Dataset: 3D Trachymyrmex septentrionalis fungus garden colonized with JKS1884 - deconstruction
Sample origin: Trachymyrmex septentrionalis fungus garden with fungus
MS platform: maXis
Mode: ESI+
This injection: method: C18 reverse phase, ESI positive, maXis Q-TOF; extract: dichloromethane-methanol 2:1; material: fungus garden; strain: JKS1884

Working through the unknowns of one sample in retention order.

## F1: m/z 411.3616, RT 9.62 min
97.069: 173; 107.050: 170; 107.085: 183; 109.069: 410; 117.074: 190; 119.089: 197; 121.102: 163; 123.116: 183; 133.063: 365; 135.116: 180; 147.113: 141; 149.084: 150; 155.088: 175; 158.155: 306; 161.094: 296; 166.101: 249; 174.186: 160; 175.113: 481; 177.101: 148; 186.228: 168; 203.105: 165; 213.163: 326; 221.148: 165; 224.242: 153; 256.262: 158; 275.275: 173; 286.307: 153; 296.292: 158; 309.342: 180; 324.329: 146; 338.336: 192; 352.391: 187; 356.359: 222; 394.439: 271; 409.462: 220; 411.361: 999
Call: The ion is C29H47O+. This scan alone may not settle the call.

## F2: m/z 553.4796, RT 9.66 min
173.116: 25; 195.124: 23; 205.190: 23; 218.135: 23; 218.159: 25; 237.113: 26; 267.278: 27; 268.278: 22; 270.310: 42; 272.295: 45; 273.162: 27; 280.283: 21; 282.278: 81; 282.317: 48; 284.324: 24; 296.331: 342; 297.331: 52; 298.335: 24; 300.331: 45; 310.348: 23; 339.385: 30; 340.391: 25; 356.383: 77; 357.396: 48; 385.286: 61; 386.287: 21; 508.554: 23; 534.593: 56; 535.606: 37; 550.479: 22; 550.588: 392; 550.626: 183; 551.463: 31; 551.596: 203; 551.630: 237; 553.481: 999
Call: Tentative composition C32H66NaO5+. Another ion of the same compound would help confirm this.

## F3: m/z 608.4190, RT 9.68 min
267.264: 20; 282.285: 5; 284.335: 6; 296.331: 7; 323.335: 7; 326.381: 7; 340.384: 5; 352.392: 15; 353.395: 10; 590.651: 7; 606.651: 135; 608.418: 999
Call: Tentative composition C36H60NNaO3P+. Another ion of the same compound would help confirm this.

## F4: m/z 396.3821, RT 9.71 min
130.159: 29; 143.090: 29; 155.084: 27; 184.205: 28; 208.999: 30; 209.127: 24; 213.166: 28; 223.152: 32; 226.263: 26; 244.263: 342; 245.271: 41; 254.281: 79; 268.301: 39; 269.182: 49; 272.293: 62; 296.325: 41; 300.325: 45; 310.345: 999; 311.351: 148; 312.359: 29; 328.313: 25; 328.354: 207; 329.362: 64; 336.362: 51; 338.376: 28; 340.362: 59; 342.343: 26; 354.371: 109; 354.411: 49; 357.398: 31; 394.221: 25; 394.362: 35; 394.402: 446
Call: Tentative composition C25H50NO2+. This scan alone may not settle the call.

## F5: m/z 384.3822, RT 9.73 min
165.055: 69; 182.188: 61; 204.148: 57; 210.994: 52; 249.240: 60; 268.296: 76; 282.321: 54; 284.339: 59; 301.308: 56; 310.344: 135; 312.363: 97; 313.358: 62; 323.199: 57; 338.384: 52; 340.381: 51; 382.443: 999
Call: The ion is C24H50NO2+. Some main peaks are unassigned, so the spectrum may be mixed.

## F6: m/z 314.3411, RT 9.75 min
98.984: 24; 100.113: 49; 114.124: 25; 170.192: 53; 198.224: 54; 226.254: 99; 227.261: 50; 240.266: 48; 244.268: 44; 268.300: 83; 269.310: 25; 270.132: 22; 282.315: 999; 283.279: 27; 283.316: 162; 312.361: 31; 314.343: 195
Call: Tentative formulas, best first: C20H44NO+ 0.60. If right, neutral C20H43NO, [M+H]+. Assuming C20H44NO+: fragment formulas: 282.315 C19H40N+, 268.300 C18H38N+, 226.254 C15H32N+, 100.113 C6H14N+.

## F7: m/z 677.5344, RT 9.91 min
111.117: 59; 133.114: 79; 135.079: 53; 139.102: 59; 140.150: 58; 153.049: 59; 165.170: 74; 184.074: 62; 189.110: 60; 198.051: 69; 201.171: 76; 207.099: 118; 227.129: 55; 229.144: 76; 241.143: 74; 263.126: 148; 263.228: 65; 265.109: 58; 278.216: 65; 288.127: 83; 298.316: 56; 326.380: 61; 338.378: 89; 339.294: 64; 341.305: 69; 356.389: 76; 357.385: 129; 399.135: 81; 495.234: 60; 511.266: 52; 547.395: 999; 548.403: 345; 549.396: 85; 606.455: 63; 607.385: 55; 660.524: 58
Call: Tentative composition C41H73O7+. This scan alone may not settle the call.

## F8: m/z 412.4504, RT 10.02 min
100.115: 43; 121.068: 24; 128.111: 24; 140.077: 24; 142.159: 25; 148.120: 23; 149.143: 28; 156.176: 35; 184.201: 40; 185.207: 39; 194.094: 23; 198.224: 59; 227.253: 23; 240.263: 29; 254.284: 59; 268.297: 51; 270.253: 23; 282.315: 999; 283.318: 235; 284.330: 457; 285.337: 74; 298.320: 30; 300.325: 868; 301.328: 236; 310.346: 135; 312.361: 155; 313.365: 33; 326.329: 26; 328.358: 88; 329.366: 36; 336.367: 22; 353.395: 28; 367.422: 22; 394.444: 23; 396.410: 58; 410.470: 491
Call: The ion is C27H58NO+. This scan alone may not settle the call.

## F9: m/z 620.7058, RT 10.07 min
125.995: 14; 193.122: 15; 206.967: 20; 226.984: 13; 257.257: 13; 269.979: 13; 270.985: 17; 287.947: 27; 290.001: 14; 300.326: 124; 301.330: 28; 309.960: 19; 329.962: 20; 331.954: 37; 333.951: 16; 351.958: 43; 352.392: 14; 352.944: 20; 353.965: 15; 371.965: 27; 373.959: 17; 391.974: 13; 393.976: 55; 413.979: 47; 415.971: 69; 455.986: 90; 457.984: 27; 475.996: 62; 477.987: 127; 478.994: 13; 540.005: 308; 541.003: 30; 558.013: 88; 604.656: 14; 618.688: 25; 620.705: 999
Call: Reads as inorganic or metal-containing ion. This scan alone may not settle the call. Estimated probability 0.78.

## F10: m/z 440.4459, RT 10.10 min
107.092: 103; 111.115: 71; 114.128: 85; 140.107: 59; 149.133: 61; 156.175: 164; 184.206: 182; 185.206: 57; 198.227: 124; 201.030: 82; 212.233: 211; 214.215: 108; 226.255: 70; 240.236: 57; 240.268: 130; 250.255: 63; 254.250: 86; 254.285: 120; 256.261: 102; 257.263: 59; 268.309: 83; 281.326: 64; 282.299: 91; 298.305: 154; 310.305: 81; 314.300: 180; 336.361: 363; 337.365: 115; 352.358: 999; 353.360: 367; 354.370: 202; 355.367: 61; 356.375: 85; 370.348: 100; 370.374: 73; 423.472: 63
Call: Tentative composition C28H58NO2+.

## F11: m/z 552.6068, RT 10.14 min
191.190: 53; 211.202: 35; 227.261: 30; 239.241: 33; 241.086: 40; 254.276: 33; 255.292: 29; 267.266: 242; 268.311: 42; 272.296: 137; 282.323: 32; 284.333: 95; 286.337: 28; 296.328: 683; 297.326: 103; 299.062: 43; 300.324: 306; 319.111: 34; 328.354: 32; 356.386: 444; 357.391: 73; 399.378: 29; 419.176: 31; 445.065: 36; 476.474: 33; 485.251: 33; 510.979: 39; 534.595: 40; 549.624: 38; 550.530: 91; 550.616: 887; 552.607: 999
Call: Tentative composition C37H78NO+. This scan alone may not settle the call.

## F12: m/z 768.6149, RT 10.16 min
97.105: 40; 107.085: 99 (C8H11+); 109.101: 42 (C8H13+); 121.102: 97 (C9H13+); 133.094: 55; 147.119: 74; 157.101: 225 (C12H13+); 159.116: 161; 161.131: 44; 163.151: 50; 173.095: 118; 174.104: 58; 175.115: 68; 176.119: 41; 184.095: 42; 185.132: 45 (C14H17+); 189.137: 72; 197.132: 50 (C15H17+); 209.134: 55 (C16H17+); 211.150: 104 (C16H19+); 221.126: 61; 241.159: 80 (C17H21O+); 251.181: 150 (C19H23+); 252.178: 55; 269.188: 76; 287.197: 40; 377.320: 999 (C28H41+); 378.318: 283 (C27H40N+); 379.325: 106; 393.308: 116; 394.316: 61 (C20H44NO6+); 514.373: 57; 515.391: 69; 631.501: 40; 752.589: 47 (C47H78NO6+); 753.588: 43
Call: Tentative composition C48H82NO6+. This scan alone may not settle the call. Estimated probability 0.80.

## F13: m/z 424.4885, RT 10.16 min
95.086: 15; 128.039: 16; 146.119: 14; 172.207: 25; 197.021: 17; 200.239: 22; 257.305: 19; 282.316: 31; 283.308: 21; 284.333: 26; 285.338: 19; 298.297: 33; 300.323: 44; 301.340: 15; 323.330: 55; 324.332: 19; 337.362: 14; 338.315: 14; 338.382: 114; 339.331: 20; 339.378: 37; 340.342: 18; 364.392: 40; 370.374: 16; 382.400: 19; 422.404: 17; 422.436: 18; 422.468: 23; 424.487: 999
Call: Tentative composition C29H62N+. This scan alone may not settle the call.

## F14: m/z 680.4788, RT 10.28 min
383.134: 45; 439.158: 25; 439.203: 147 (C26H32O4P+); 440.208: 36; 495.265: 999 (C30H40O4P+); 496.268: 283; 497.264: 40; 551.328: 646 (C34H48O4P+); 552.336: 256 (C34H49O4P+•); 553.328: 77; 607.390: 551 (C38H56O4P+); 608.398: 183 (C38H57O4P+•); 609.395: 28; 663.450: 285; 664.455: 99; 677.442: 28; 678.691: 26
Call: Likely Tris(2,4-di-tert-butylphenyl)phosphate, CC(C)(C)c1ccc(OP(=O)(Oc2ccc(C(C)(C)C)cc2C(C)(C)C)Oc2ccc(C(C)(C)C)cc2C(C)(C)C)c(C(C)(C)C)c1 (C42H63O4P, [M+NH4]+). Class: Organic phosphoric acids and derivatives. Estimated probability 0.80.
Structure candidates for C42H63O4P [M+NH4]+, most likely first: Tris(2,4-di-tert-butylphenyl)phosphate, CC(C)(C)c1ccc(OP(=O)(Oc2ccc(C(C)(C)C)cc2C(C)(C)C)Oc2ccc(C(C)(C)C)cc2C(C)(C)C)c(C(C)(C)C)c1, p=80%; not listed, p=20%

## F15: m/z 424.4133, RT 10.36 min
109.070: 23; 112.083: 21; 116.973: 25; 144.181: 29; 172.201: 64; 172.994: 23; 184.207: 28; 200.223: 33; 228.266: 24; 254.283: 46; 256.298: 77; 279.156: 27; 282.315: 37; 284.337: 39; 298.304: 37; 300.336: 24; 324.361: 29; 336.359: 36; 337.377: 30; 338.378: 999 (C23H48N+); 339.378: 294; 340.397: 31; 341.393: 37; 364.392: 86; 368.391: 25; 380.391: 46 (C25H50NO+); 382.401: 267; 383.400: 58; 422.466: 36; 422.513: 22; 424.408: 71
Call: Tentative composition C27H54NO2+. This scan alone may not settle the call. Estimated probability 0.70.

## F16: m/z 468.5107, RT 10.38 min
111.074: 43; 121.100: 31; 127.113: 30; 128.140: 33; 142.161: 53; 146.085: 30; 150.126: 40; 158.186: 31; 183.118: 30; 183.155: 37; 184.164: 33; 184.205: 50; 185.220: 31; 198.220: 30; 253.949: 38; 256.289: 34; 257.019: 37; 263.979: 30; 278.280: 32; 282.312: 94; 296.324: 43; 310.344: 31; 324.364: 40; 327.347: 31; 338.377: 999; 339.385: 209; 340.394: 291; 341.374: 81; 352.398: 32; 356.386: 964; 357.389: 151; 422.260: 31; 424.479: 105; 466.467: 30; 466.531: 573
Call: Tentative composition C31H66NO+.
